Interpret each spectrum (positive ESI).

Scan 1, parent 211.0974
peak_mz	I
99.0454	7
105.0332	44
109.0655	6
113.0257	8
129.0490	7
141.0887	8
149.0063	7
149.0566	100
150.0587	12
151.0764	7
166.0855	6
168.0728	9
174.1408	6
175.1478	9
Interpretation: The ion is C11H15O4+. A better scan would help confirm this. Some main peaks are unassigned, so the spectrum may be mixed. RT = 292 s

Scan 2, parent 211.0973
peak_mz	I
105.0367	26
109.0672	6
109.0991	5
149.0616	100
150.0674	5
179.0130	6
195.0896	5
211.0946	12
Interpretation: The ion is C11H15O4+. A better scan would help confirm this. Some main peaks are unassigned, so the spectrum may be mixed. RT = 293 s

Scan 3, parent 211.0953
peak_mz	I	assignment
100.0517	11
104.9933	14
105.0318	38	C7H5O+ benzoyl
131.0849	10	C10H11+ (loss of CH4O4)
142.0990	14
145.1038	10
148.9830	12
149.0615	100	C9H9O2+ (loss of C2H6O2)
150.0221	9
150.0599	12
169.1240	10
175.1183	11
183.1360	13
193.0986	10
Interpretation: [M+H]+ of C11H14O4, probably 2-(2-Hydroxyethoxy)ethyl benzoate, O=C(OCCOCCO)c1ccccc1. Class: Benzene and substituted derivatives. A better scan would help confirm this. (p = 0.74). RT = 296 s.
Possible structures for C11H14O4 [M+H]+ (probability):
2-(2-Hydroxyethoxy)ethyl benzoate, O=C(OCCOCCO)c1ccccc1: 0.74
none of these: 0.26

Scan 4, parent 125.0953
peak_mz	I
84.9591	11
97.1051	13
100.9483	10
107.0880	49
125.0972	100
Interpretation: Likely formula C8H12O ([M+H]+, ion C8H13O+). RT = 296 s

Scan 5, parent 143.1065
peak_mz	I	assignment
81.0725	5
85.0637	4	C5H9O+ (loss of C3H6O)
91.0602	4
97.0974	4
106.0605	4
107.0827	13
124.0866	5
125.0975	29	C8H13O+ (loss of H2O)
126.1092	5
143.1053	100	precursor
Interpretation: Likely formula C8H14O2 ([M+H]+, ion C8H15O2+). Class: Lactones. A better scan would help confirm this. (p = 0.92). RT = 300 s.
Possible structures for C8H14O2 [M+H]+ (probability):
CCCC1CCCC(=O)O1: 0.34
gamma-Octanolactone, CCCCC1CCC(=O)O1: 0.11
none of these: 0.55

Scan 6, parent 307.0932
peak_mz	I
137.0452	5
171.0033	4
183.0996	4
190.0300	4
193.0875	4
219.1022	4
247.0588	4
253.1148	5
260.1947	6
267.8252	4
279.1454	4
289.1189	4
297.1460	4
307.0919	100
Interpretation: Ion formula probably C17H16NaO4+. Another ion of the same compound would help confirm this. RT = 300 s

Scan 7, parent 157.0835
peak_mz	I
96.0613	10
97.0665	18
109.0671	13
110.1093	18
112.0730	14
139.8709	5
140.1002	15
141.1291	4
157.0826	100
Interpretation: Formula: undetermined. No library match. RT = 301 s

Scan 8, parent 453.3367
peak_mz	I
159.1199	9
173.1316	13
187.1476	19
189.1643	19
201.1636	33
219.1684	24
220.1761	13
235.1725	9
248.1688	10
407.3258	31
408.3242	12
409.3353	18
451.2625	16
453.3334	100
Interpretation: Ion formula probably C30H45O3+. RT = 302 s

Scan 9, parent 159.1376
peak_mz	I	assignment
75.0479	2
81.0533	1
89.0609	17
97.0672	2
99.0795	1	C6H11O+ (loss of C3H8O)
101.0459	1
101.0622	3
103.0766	13	C5H11O2+ (loss of C4H8)
104.0782	1
107.0677	2
115.9995	2
117.0886	6
141.1253	2
159.1376	100	precursor
Interpretation: Likely formula C9H18O2 ([M+H]+, ion C9H19O2+). A better scan would help confirm this. (p = 0.93). RT = 303 s.
Possible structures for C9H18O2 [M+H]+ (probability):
7-methyloctanoic acid, CC(C)CCCCCC(=O)O: 0.09
Perlargonic acid, CCCCCCCCC(=O)O: 0.06
4-Methyl-octanoic Acid, CCCCC(C)CCC(=O)O: 0.05
2-methyloctanoic acid, CCCCCCC(C)C(=O)O: 0.04
6-methyloctanoic acid, CCC(C)CCCCC(=O)O: 0.03
none of these: 0.73

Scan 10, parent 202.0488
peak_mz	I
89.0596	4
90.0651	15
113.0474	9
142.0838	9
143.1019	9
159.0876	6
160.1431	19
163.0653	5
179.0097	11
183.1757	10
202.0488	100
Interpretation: By mass alone: 89.0596 C4H9O2+. Formula: undetermined. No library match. RT = 303 s

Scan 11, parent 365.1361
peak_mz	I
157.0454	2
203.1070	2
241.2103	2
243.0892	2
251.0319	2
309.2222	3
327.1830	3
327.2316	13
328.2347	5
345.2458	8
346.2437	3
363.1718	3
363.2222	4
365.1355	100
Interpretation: Ion formula probably C20H22NaO5+. Another ion of the same compound would help confirm this. RT = 304 s

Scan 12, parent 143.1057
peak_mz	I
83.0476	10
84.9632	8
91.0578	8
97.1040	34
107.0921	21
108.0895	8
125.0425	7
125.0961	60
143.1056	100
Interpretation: Likely formula C8H14O2 ([M+H]+, ion C8H15O2+). RT = 306 s

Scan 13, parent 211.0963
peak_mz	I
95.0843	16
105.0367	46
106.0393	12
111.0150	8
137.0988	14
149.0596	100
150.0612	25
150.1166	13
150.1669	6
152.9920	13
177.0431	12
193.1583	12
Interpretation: Ion formula probably C11H15O4+. A better scan would help confirm this. RT = 307 s

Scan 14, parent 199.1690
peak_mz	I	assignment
88.0769	19
110.1051	18
111.1168	100	C8H15+ (loss of C4H8O2)
125.0372	15
132.0839	23
141.1346	8
157.0823	23
159.1363	67	C9H19O2+ (loss of C3H4)
170.2140	22
180.1524	14
181.0658	20
181.1256	29
181.1588	40	C12H21O+ (loss of H2O)
199.1688	28	precursor
Interpretation: Likely formula C12H22O2 ([M+H]+, ion C12H23O2+). (p = 0.80). RT = 309 s

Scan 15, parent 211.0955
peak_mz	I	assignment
95.0517	4
104.9943	4
105.0331	17	C7H5O+
121.0970	5
123.0429	5	C7H7O2+ (loss of C4H8O2)
125.0928	5
147.1102	5
148.9523	5
149.0597	100	C9H9O2+ (loss of C2H6O2)
150.0455	6
153.0576	5
174.1406	7
193.1691	5
Interpretation: Ion formula probably C11H15O4+. (p = 0.74). RT = 310 s.
Possible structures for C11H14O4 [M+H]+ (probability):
2-(2-Hydroxyethoxy)ethyl benzoate, O=C(OCCOCCO)c1ccccc1: 0.14
none of these: 0.86

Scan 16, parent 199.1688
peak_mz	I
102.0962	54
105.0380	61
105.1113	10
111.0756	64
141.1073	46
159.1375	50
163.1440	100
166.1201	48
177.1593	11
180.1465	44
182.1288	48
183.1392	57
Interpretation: Ion formula probably C12H23O2+. RT = 311 s

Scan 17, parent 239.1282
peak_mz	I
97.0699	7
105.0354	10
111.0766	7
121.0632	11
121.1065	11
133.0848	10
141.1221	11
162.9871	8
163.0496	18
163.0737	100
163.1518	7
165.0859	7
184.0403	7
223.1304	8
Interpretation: Tentative formulas, best first: C13H19O4+, score 0.22. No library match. RT = 311 s

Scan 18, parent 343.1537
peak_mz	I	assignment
105.0352	15	C7H5O+
109.1024	5	C8H13+
163.0757	100	C10H11O2+
164.0769	9
183.0973	16
184.1055	5
216.0838	5
275.1894	5
325.1953	8
341.2566	9
Interpretation: Tentatively Di(propylene glycol) dibenzoate, CC(COCC(C)OC(=O)c1ccccc1)OC(=O)c1ccccc1 (C20H22O5, [M+H]+). (p = 0.62). RT = 313 s.
Possible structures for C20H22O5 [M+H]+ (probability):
Di(propylene glycol) dibenzoate, CC(COCC(C)OC(=O)c1ccccc1)OC(=O)c1ccccc1: 0.62
2-(2-benzoyloxypropoxy)propyl benzoate, CC(COC(=O)c1ccccc1)OCC(C)OC(=O)c1ccccc1: 0.06
none of these: 0.32

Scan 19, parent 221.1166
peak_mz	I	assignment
105.0330	26	C7H5O+
130.9375	5
135.0820	10	C9H11O+ (loss of C4H6O2)
159.1222	10
163.0759	100	C10H11O2+ (loss of C3H6O)
179.1104	15
221.1173	6	precursor
Interpretation: Ion formula probably C13H17O3+. (p = 0.67). RT = 313 s

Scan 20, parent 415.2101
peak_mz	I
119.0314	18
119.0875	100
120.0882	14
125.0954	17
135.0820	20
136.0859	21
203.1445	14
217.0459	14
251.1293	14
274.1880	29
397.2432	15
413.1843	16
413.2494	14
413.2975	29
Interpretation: Ion formula probably C24H32ClN2O2+. A better scan would help confirm this. Some main peaks are unassigned, so the spectrum may be mixed. RT = 313 s

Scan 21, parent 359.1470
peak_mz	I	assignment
105.0307	16
121.0289	11	C7H5O2+
163.0278	5
163.0525	24	C13H7+
163.0751	100	C10H11O2+
164.0807	14
179.0681	44	C10H11O3+
180.0666	12
181.1049	6
209.1194	6	C12H17O3+
227.9980	4
313.1006	5
343.2072	7
357.1996	5
Interpretation: Likely formula C20H22O6 ([M+H]+, ion C20H23O6+). Class: Benzene and substituted derivatives. (p = 0.86). RT = 313 s

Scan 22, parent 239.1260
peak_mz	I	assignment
93.0565	8	C3H9O3+
105.0209	10
105.0311	10
117.0924	13	C6H13O2+
118.0978	8
128.9782	5
147.0774	5
163.0419	4
163.0751	100	C10H11O2+ (loss of C3H8O2)
164.0751	8
195.1188	10
221.1214	6
237.1332	4
Interpretation: Likely formula C13H18O4 ([M+H]+, ion C13H19O4+). Class: Benzene and substituted derivatives. A better scan would help confirm this. (p = 0.84). RT = 314 s.
Possible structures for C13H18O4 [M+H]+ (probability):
1-(2-hydroxypropoxy)propan-2-yl benzoate, CC(O)COCC(C)OC(=O)c1ccccc1: 0.29
1-(1-hydroxypropan-2-yloxy)propan-2-yl benzoate, CC(CO)OCC(C)OC(=O)c1ccccc1: 0.06
none of these: 0.65

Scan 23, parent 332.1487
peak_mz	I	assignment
93.0658	5
149.0610	100	C9H9O2+
150.0555	11	C8H8NO2+
205.1568	7
234.1399	6
246.1593	5
247.0757	6	C17H11O2+ (loss of CH11NO3)
277.2127	6
279.2286	7
295.2024	7
295.2333	16
310.0539	5
313.1782	5
314.1376	5	C18H20NO4+ (loss of H2O)
Interpretation: Ion formula probably C18H22NO5+. (p = 0.57). RT = 315 s

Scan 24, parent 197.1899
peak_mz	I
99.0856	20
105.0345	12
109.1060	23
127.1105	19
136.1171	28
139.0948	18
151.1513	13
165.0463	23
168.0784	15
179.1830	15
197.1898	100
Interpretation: Ion formula probably C13H25O+. RT = 315 s

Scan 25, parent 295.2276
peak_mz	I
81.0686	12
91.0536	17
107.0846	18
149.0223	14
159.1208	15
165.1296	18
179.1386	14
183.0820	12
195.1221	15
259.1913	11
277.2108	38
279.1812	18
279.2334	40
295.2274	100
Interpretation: Ion formula probably C18H31O3+. RT = 316 s

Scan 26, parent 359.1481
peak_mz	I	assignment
95.0887	5
99.0414	5
105.0350	13	C7H5O+
121.0027	5
121.0305	15
122.0316	5
162.9001	5
163.0337	15
163.0745	100	C10H11O2+
164.0800	12
179.0684	54	C10H11O3+
180.0517	5
213.1604	5
323.2573	6
Interpretation: The ion is C20H23O6+. A better scan would help confirm this. (p = 0.95). RT = 316 s

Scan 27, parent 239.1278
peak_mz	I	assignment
99.0613	6
105.0325	10	C7H5O+
117.0728	8
117.0914	7	C6H13O2+
121.0296	9	C7H5O2+
143.0844	5	C11H11+ (loss of C2H8O4)
163.0328	16
163.0740	100	C10H11O2+ (loss of C3H8O2)
169.0510	5	C8H9O4+ (loss of C5H10)
195.0995	5	C11H15O3+ (loss of C2H4O)
196.1251	6
221.1001	6
221.1395	6
223.1598	5
Interpretation: Likely formula C13H18O4 ([M+H]+, ion C13H19O4+). Class: Benzene and substituted derivatives. A better scan would help confirm this. (p = 0.93). RT = 316 s.
Possible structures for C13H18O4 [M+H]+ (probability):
1-(2-hydroxypropoxy)propan-2-yl benzoate, CC(O)COCC(C)OC(=O)c1ccccc1: 0.30
3-(3-hydroxypropoxy)propyl benzoate, O=C(OCCCOCCCO)c1ccccc1: 0.11
2-(2-hydroxypropoxy)propyl benzoate, CC(O)COC(C)COC(=O)c1ccccc1: 0.05
1-(1-hydroxypropan-2-yloxy)propan-2-yl benzoate, CC(CO)OCC(C)OC(=O)c1ccccc1: 0.05
2-(1-hydroxypropan-2-yloxy)propyl benzoate, CC(CO)OC(C)COC(=O)c1ccccc1: 0.03
none of these: 0.46

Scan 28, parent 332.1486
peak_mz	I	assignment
91.0511	5
119.8881	6
149.0282	8
149.0605	100	C9H9O2+
150.0338	5
150.0634	8
181.1252	6
195.1365	6	C12H19O2+
246.2372	5
251.2235	5
279.2367	8
295.2279	12
296.2278	10
330.1835	5
Interpretation: Likely formula C18H18O5 ([M+NH4]+, ion C18H22NO5+). A better scan would help confirm this. (p = 0.71). RT = 316 s.
Possible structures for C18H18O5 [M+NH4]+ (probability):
Diethylene glycol dibenzoate, O=C(OCCOCCOC(=O)c1ccccc1)c1ccccc1: 0.32
none of these: 0.68

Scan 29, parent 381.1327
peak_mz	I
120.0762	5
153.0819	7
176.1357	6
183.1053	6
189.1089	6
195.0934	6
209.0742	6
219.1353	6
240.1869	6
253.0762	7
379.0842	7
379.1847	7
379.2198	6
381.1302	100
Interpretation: Ion formula probably C20H22NaO6+. Another ion of the same compound would help confirm this. RT = 317 s

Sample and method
Source given for the study: environmental samples
MS platform: maXis
Study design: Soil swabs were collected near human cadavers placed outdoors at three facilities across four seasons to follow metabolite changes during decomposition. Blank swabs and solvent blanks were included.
Sample metadata: setting: temperate forest facility; material: soil swab near human cadaver; treatment: cadaver decomposition; method: reverse phase C18, positive ESI, maXis II
Project: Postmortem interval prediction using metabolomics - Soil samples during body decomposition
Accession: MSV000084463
